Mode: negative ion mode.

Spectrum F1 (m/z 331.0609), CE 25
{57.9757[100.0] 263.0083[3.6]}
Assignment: Tentative composition C12H15N2O7S-.
Peak formulas, by exact mass: m/z 57.9757 CNS-
Structure candidates for C12H16N2O7S [M-H]-, most likely first: COC(=O)Cc1cn(C2OC(CO)C(O)C2O)c(=S)[nH]c1=O (0.37) | none of these (0.63)

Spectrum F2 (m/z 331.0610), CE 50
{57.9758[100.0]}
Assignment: Tentatively COC(=O)Cc1cn(C2OC(CO)C(O)C2O)c(=S)[nH]c1=O (C12H16N2O7S, [M-H]-).
Peak formulas, by exact mass: m/z 57.9758 CNS-
Structure candidates for C12H16N2O7S [M-H]-, most likely first: COC(=O)Cc1cn(C2OC(CO)C(O)C2O)c(=S)[nH]c1=O (0.52) | none of these (0.48)

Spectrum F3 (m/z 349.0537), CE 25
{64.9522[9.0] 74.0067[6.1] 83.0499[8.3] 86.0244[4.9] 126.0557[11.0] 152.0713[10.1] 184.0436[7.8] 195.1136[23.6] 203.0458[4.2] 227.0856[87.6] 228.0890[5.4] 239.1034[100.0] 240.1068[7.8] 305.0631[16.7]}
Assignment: Mass differences fit CO2 to 305.0631. Tentative formulas, best first: C12H17N2O6S2- (score 0.75, explains 84%). If right, neutral C12H18N2O6S2, [M-H]-. If C12H17N2O6S2-: fragments: 305.0631 C11H17N2O4S2-, 239.1034 C11H15N2O4-, 227.0856 C10H15N2O2S-, 203.0458 C10H7N2O3-, 195.1136 C10H15N2O2-, 184.0436 C8H10NO2S-, 152.0713 C8H10NO2-, 126.0557 C6H8NO2-, 86.0244 C3H4NO2-, 83.0499 C5H7O-, 74.0067 C2H4NS-, 64.9522 HS2-.

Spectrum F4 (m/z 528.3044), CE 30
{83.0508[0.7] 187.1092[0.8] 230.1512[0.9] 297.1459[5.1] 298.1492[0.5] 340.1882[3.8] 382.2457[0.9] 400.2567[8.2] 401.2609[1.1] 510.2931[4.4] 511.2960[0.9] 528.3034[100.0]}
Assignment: C24H42N5O8-; most likely C24H43N5O8 as [M-H]-. No structure assigned.
Peak formulas, by exact mass: m/z 528.3034 C24H42N5O8- precursor | m/z 510.2931 C24H40N5O7- | m/z 400.2567 C18H34N5O5- | m/z 382.2457 C18H32N5O4- | m/z 340.1882 C16H26N3O5- | m/z 297.1459 C14H21N2O5- | m/z 230.1512 C10H20N3O3- | m/z 187.1092 C8H15N2O3- | m/z 83.0508 C5H7O-

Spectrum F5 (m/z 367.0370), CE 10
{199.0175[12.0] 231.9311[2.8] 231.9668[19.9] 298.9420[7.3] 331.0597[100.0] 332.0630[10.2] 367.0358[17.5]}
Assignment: Tentatively COC(=O)Cc1cn(C2OC(CO)C(O)C2O)c(=S)[nH]c1=O (C12H16N2O7S, [M+Cl]-). This scan alone may not settle the call.
Peak formulas, by exact mass: m/z 367.0358 C12H16ClN2O7S- precursor | m/z 331.0597 C12H15N2O7S- | m/z 199.0175 C7H7N2O3S-
Structure candidates for C12H16N2O7S [M+Cl]-, most likely first: COC(=O)Cc1cn(C2OC(CO)C(O)C2O)c(=S)[nH]c1=O (0.59) | COC(=O)Cc1cn(C2OC(CO)C(O)C2O)c(=O)[nH]c1=S (0.04) | none of these (0.37)

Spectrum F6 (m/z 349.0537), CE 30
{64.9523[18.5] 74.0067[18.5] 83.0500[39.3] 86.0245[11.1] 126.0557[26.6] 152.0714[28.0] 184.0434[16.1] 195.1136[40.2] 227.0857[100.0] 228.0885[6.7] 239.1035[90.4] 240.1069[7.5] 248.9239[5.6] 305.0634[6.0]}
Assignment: Tentative formulas, best first: C12H17N2O6S2- (score 0.76, explains 87%). If right, neutral C12H18N2O6S2, [M-H]-. If C12H17N2O6S2-: peaks explained: 305.0634 C11H17N2O4S2-, 239.1035 C11H15N2O4-, 227.0857 C10H15N2O2S-, 195.1136 C10H15N2O2-, 184.0434 C8H10NO2S-, 152.0714 C8H10NO2-, 126.0557 C6H8NO2-, 86.0245 C3H4NO2-, 83.0500 C5H7O-, 74.0067 C2H4NS-, 64.9523 HS2-.

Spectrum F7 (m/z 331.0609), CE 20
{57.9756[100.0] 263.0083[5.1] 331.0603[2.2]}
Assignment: Tentative composition C12H15N2O7S-.
Peak formulas, by exact mass: m/z 331.0603 C12H15N2O7S- precursor | m/z 57.9756 CNS-
Structure candidates for C12H16N2O7S [M-H]-, most likely first: COC(=O)Cc1cn(C2OC(CO)C(O)C2O)c(=S)[nH]c1=O (0.37) | none of these (0.63)

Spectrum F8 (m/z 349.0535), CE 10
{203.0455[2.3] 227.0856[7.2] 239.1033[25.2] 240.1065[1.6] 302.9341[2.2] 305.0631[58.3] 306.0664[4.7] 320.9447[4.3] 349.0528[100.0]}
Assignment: Mass differences fit CO2 to 305.0631. Tentative formulas, best first: C12H17N2O6S2- (score 0.75, explains 70%). If right, neutral C12H18N2O6S2, [M-H]-. If C12H17N2O6S2-: peaks explained: 305.0631 C11H17N2O4S2-, 239.1033 C11H15N2O4-, 227.0856 C10H15N2O2S-.

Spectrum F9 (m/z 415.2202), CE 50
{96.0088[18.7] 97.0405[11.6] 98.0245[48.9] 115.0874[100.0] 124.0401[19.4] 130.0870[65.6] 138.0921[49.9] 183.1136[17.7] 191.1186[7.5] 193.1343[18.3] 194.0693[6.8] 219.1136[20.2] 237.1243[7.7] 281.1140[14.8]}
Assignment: Tentative composition C18H31N4O7-. This scan alone may not settle the call.
Peak formulas, by exact mass: m/z 281.1140 C13H17N2O5- | m/z 237.1243 C12H17N2O3- | m/z 219.1136 C12H15N2O2- | m/z 193.1343 C11H17N2O- | m/z 191.1186 C11H15N2O- | m/z 183.1136 C9H15N2O2- | m/z 138.0921 C8H12NO- | m/z 130.0870 C6H12NO2- | m/z 124.0401 C6H6NO2- | m/z 115.0874 C5H11N2O- | m/z 98.0245 C4H4NO2- | m/z 97.0405 C4H5N2O- | m/z 96.0088 C4H2NO2-

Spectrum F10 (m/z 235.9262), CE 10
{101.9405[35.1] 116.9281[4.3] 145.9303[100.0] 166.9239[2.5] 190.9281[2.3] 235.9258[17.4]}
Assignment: Likely inorganic or metal-containing ion. This scan alone may not settle the call.

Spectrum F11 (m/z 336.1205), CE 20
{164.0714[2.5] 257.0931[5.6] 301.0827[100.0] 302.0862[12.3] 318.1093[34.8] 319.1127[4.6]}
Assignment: C15H18N3O6-; most likely C15H19N3O6 as [M-H]-. No structure assigned. This scan alone may not settle the call.
Peak formulas, by exact mass: m/z 318.1093 C15H16N3O5- | m/z 301.0827 C15H13N2O5- | m/z 257.0931 C14H13N2O3-
Structure candidates for C15H19N3O6 [M-H]-, most likely first: Asp-Gly-Phe, NC(CC(=O)O)C(=O)NCC(=O)NC(Cc1ccccc1)C(=O)O (0.14) | Asp-Phe-Gly, NC(CC(=O)O)C(=O)NC(Cc1ccccc1)C(=O)NCC(=O)O (0.10) | CC(NC(CCC(N)=O)C(=O)O)C(=O)Nc1ccccc1C(=O)O (0.03) | none of these (0.73)

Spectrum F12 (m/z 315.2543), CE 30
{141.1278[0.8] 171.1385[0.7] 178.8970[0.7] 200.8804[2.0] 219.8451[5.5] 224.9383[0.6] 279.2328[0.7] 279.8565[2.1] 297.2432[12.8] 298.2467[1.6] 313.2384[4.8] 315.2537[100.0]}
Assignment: Tentatively 11,18-dihydroxyoctadecanoic acid, O=C(O)CCCCCCCCCC(O)CCCCCCCO or a related isomer (C18H36O4, [M-H]-).

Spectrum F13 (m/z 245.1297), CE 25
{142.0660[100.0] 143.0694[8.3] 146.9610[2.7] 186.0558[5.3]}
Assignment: Tentative composition C14H17N2O2-.
Peak formulas, by exact mass: m/z 186.0558 C11H8NO2- | m/z 142.0660 C10H8N-

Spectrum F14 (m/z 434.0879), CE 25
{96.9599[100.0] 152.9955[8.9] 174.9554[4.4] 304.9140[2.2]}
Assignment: Likely inorganic or metal-containing ion.

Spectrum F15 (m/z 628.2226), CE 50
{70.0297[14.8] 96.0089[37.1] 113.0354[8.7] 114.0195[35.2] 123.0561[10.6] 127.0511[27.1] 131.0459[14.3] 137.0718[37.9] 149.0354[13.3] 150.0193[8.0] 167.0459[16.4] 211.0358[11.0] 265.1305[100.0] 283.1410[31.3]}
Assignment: C24H34N7O13-; most likely C24H35N7O13 as [M-H]-. No structure assigned. This scan alone may not settle the call.
Peak formulas, by exact mass: m/z 283.1410 C12H19N4O4- | m/z 265.1305 C12H17N4O3- | m/z 211.0358 C8H7N2O5- | m/z 167.0459 C7H7N2O3- | m/z 150.0193 C7H4NO3- | m/z 149.0354 C7H5N2O2- | m/z 137.0718 C7H9N2O- | m/z 131.0459 C4H7N2O3- | m/z 127.0511 C5H7N2O2- | m/z 123.0561 C6H7N2O- | m/z 114.0195 C4H4NO3- | m/z 113.0354 C4H5N2O2- | m/z 96.0089 C4H2NO2- | m/z 70.0297 C3H4NO-

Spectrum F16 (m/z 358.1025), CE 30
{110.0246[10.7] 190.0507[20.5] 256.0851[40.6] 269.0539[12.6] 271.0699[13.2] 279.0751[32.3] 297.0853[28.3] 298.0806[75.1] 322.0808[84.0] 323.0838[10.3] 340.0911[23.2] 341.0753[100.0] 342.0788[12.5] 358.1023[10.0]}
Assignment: Mass differences fit NH3 to 341.0753, H2O to 340.0911, 2 H2O to 322.0808, C2H4O2 to 298.0806. Low-mass fragments fit 110.0246 C5H4NO2-.

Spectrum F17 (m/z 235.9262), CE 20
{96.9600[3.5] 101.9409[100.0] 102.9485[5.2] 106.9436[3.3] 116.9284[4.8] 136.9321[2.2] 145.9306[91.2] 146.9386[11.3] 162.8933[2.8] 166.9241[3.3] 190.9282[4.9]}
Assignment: Likely inorganic or metal-containing ion.

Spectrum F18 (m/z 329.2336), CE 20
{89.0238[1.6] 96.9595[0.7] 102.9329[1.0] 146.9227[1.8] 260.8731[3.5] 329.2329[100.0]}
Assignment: Tentative composition C18H33O5-.

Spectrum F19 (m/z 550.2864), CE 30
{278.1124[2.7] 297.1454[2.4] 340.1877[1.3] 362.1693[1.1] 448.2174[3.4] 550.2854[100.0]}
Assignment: C24H41N5NaO8-; most likely C24H43N5O8 as [M+Na-2H]-. No structure assigned. Another ion of the same compound would help confirm this.
Peak formulas, by exact mass: m/z 550.2854 C24H41N5NaO8- precursor | m/z 448.2174 C19H31N5NaO6- | m/z 362.1693 C16H25N3NaO5- | m/z 297.1454 C14H21N2O5- | m/z 278.1124 C11H17N3NaO4-

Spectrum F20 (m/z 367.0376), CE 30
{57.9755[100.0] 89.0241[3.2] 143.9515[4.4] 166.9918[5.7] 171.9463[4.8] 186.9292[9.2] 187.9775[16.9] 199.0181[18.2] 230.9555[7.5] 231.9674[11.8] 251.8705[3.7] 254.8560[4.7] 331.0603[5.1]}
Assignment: Tentatively COC(=O)Cc1cn(C2OC(CO)C(O)C2O)c(=S)[nH]c1=O (C12H16N2O7S, [M+Cl]-). Likely class: Pyrimidine nucleosides.
Peak formulas, by exact mass: m/z 331.0603 C12H15N2O7S- | m/z 199.0181 C7H7N2O3S- | m/z 57.9755 CNS-
Structure candidates for C12H16N2O7S [M+Cl]-, most likely first: COC(=O)Cc1cn(C2OC(CO)C(O)C2O)c(=S)[nH]c1=O (0.61) | COC(=O)Cc1cn(C2OC(CO)C(O)C2O)c(=O)[nH]c1=S (0.04) | none of these (0.35)

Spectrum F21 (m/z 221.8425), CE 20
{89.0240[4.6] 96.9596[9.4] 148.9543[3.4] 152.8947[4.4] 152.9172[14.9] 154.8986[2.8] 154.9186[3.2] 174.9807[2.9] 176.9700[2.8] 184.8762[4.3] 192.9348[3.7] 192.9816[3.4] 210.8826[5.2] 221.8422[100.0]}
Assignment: Likely inorganic or metal-containing ion.

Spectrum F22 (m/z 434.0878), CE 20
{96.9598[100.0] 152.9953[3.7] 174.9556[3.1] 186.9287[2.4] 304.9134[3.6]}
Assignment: Likely inorganic or metal-containing ion.

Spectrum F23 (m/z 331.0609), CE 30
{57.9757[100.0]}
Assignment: Tentative composition C12H15N2O7S-.
Peak formulas, by exact mass: m/z 57.9757 CNS-
Structure candidates for C12H16N2O7S [M-H]-, most likely first: COC(=O)Cc1cn(C2OC(CO)C(O)C2O)c(=S)[nH]c1=O (0.37) | none of these (0.63)

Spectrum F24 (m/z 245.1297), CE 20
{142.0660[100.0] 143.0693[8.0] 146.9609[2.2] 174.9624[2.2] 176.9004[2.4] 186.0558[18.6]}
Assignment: Tentative composition C14H17N2O2-.
Peak formulas, by exact mass: m/z 186.0558 C11H8NO2- | m/z 142.0660 C10H8N-

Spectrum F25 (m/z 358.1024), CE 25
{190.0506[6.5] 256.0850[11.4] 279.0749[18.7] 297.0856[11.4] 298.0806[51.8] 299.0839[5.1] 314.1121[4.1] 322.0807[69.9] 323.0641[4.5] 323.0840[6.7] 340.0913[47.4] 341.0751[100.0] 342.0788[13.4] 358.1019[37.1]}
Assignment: Mass differences fit NH3 to 341.0751, H2O to 340.0913, 2 H2O to 322.0807, C2H4O2 to 298.0806. Tentative formulas, best first: C15H15F3N3O4- (score 0.38, explains 92%); C16H19F2NO4P- (score 0.14, explains 85%).

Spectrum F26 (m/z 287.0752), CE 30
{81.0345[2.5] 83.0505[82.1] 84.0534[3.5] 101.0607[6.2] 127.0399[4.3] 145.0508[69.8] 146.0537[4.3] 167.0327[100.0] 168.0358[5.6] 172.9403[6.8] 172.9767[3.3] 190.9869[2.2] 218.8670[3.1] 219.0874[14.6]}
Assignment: Low-mass fragments fit 101.0607 C5H9O2-, 83.0505 C5H7O-.

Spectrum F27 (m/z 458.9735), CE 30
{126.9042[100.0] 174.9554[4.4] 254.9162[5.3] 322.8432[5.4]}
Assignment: Likely inorganic or metal-containing ion.

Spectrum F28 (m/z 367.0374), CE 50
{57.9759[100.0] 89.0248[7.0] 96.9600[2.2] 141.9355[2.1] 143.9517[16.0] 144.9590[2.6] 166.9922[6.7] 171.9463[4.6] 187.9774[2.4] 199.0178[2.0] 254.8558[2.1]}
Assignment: [M+Cl]- of C12H16N2O7S, probably COC(=O)Cc1cn(C2OC(CO)C(O)C2O)c(=S)[nH]c1=O.
Peak formulas, by exact mass: m/z 143.9517 CH3ClNO3S- | m/z 89.0248 C3H5O3- | m/z 57.9759 CNS-
Structure candidates for C12H16N2O7S [M+Cl]-, most likely first: COC(=O)Cc1cn(C2OC(CO)C(O)C2O)c(=S)[nH]c1=O (0.75) | none of these (0.25)

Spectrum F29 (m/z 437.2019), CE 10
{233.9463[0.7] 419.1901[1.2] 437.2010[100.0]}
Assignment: Tentative composition C18H30N4NaO7-. Another ion of the same compound would help confirm this.
Peak formulas, by exact mass: m/z 437.2010 C18H30N4NaO7- precursor | m/z 419.1901 C18H28N4NaO6-

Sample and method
Source given for the study: Homo sapiens
Project: Recurrent unidentified spectra of human plasma (consensus spectra)
